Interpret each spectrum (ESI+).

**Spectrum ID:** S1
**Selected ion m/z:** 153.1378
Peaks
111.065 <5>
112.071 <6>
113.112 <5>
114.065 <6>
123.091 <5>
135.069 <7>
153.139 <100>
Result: Best ion formula, uncertain: C9H17N2+. A better scan would help confirm this. Elutes at 14.1 min.

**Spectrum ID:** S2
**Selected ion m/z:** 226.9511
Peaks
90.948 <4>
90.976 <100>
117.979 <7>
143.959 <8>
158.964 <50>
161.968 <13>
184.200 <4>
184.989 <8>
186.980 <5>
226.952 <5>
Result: Likely inorganic or metal-containing ion. Elutes at 14.1 min.

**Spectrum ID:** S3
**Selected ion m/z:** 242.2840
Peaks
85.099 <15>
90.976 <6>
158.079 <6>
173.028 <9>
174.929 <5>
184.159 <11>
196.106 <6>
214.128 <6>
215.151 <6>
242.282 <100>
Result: Best ion formula, uncertain: C16H36N+. Elutes at 14.1 min.

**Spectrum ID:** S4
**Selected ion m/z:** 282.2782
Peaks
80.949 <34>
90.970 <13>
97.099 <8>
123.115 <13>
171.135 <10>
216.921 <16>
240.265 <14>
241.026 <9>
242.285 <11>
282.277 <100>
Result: The ion is C18H36NO+. A better scan would help confirm this. Elutes at 14.1 min.

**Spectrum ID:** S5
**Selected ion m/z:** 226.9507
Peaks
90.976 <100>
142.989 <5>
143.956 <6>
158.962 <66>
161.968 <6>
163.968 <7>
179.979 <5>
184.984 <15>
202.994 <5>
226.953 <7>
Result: Likely inorganic or metal-containing ion. Elutes at 14.2 min.

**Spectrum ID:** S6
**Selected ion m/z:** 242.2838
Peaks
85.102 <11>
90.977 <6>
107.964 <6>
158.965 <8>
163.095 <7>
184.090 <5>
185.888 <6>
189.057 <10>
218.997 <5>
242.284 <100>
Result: Best ion formula, uncertain: C16H36N+. Elutes at 14.2 min.

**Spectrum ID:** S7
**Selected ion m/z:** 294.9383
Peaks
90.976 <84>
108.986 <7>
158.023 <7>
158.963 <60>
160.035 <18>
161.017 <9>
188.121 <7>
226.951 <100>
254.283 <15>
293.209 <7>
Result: Likely inorganic or metal-containing ion. Elutes at 14.2 min.

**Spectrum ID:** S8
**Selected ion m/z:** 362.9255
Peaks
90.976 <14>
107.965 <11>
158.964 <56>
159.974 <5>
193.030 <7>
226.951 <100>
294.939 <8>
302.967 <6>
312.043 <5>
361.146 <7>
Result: Likely inorganic or metal-containing ion. Elutes at 14.2 min.

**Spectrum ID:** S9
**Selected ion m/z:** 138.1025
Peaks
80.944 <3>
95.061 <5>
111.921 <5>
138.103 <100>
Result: Likely formula C7H11N3 ([M+H]+, ion C7H12N3+). Elutes at 14.2 min.

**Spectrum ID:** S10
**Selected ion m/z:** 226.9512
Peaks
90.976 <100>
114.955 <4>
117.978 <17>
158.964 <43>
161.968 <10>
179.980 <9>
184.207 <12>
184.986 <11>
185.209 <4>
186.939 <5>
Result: Likely inorganic or metal-containing ion. Elutes at 14.2 min.

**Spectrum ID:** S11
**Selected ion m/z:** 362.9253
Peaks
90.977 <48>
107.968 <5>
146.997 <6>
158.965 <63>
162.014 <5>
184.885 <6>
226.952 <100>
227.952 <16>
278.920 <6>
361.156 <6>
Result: Likely inorganic or metal-containing ion. Elutes at 14.2 min.

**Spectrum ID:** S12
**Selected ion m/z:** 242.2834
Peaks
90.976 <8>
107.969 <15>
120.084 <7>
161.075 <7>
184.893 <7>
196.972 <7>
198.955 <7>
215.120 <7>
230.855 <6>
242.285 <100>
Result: Best ion formula, uncertain: C16H36N+. Elutes at 14.2 min.

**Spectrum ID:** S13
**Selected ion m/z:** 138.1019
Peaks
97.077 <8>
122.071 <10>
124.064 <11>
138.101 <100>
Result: Best ion formula, uncertain: C7H12N3+. A better scan would help confirm this. Elutes at 14.2 min.

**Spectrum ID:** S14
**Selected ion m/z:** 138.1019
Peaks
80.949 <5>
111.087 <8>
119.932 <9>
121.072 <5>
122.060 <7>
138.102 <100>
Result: Best ion formula, uncertain: C7H12N3+. Elutes at 14.2 min.

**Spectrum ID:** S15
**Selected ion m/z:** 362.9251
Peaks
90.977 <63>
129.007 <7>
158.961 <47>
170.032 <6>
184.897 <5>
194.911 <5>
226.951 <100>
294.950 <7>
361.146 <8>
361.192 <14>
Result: Likely inorganic or metal-containing ion. Elutes at 14.2 min.

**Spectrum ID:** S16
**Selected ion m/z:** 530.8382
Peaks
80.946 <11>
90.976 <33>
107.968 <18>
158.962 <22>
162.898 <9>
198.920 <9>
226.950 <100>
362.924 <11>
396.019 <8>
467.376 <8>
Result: Likely inorganic or metal-containing ion. Elutes at 14.2 min.

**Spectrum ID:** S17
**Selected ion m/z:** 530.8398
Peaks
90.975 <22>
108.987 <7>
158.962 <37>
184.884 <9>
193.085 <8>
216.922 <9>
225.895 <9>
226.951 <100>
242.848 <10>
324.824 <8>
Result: Likely inorganic or metal-containing ion. Elutes at 14.2 min.

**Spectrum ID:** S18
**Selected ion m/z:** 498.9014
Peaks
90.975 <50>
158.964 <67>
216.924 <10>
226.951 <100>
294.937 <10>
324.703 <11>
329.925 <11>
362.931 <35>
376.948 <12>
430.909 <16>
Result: Likely inorganic or metal-containing ion. Elutes at 14.2 min.

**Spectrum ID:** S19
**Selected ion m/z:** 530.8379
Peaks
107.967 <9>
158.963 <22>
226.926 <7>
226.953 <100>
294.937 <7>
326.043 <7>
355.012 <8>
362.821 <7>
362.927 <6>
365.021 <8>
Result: Likely inorganic or metal-containing ion. Elutes at 14.3 min.

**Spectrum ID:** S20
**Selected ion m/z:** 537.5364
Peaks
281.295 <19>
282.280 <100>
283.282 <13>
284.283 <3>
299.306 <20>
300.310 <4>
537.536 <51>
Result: Tentatively N-[2-(hexadecanoylamino)ethyl]hexadecanamide, CCCCCCCCCCCCCCCC(=O)NCCNC(=O)CCCCCCCCCCCCCCC or a related isomer (C34H68N2O2, [M+H]+). Class: Fatty Acyls. Elutes at 14.3 min.
Peak assignments: 537.536 C34H69N2O2+ precursor | 299.306 C18H39N2O+ | 282.280 C18H36NO+ | 281.295 C18H37N2+
Structure candidates for C34H68N2O2 [M+H]+, most likely first: N-[2-(hexadecanoylamino)ethyl]hexadecanamide, CCCCCCCCCCCCCCCC(=O)NCCNC(=O)CCCCCCCCCCCCCCC: 68% | other: 32%

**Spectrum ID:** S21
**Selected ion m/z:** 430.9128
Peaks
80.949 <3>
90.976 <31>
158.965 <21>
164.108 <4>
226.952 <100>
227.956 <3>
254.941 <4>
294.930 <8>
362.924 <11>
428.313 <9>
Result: Likely inorganic or metal-containing ion. Elutes at 14.3 min.

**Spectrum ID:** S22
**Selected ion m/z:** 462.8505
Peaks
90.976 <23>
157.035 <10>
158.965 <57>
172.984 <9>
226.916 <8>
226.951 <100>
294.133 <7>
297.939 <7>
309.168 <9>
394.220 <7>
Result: Likely inorganic or metal-containing ion. Elutes at 14.3 min.

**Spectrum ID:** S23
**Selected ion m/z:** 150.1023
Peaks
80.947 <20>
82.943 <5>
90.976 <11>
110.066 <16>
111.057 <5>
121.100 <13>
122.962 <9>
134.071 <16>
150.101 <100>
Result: Best ion formula, uncertain: C8H12N3+. A better scan would help confirm this. Elutes at 14.3 min.

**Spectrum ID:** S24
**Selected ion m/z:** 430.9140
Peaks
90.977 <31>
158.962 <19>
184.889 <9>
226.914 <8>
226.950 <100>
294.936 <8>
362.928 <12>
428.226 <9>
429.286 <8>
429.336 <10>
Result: Likely inorganic or metal-containing ion. Elutes at 14.3 min.

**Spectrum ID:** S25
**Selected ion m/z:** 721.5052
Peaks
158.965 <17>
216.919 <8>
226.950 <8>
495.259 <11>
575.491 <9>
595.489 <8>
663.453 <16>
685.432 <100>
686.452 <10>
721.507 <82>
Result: Best ion formula, uncertain: C44H70N2O4P+. Another ion of the same compound would help confirm this. Much of the strong signal is not assigned to this ion. Elutes at 14.4 min.

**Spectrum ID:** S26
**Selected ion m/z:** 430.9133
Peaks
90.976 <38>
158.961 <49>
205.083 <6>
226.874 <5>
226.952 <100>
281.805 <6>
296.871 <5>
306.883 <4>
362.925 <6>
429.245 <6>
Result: Likely inorganic or metal-containing ion. Elutes at 14.4 min.

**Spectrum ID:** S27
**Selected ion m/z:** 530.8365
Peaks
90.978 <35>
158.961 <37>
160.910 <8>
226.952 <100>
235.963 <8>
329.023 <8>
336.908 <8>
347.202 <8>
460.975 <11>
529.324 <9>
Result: Likely inorganic or metal-containing ion. Elutes at 14.4 min.

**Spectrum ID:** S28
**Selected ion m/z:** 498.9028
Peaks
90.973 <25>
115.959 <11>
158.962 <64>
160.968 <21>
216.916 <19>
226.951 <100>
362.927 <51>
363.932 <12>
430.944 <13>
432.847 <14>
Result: Likely inorganic or metal-containing ion. Elutes at 14.4 min.

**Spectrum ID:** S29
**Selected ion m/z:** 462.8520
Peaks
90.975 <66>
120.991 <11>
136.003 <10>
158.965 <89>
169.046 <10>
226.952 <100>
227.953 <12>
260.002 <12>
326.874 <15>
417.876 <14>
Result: Likely inorganic or metal-containing ion. Elutes at 14.4 min.

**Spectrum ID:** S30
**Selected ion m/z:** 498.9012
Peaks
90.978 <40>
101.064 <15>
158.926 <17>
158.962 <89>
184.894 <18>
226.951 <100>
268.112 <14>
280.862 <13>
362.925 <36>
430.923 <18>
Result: Likely inorganic or metal-containing ion. Elutes at 14.4 min.

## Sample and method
Species: Citrus sinensis
Instrument: maXis 4G
Preparation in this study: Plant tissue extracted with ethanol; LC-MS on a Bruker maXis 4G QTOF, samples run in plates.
Health: Sick
Strain: Parson Brown
Material: Leaf
Hlb disease rating: 4
Genotype: rootstock: Sour Orange
Project: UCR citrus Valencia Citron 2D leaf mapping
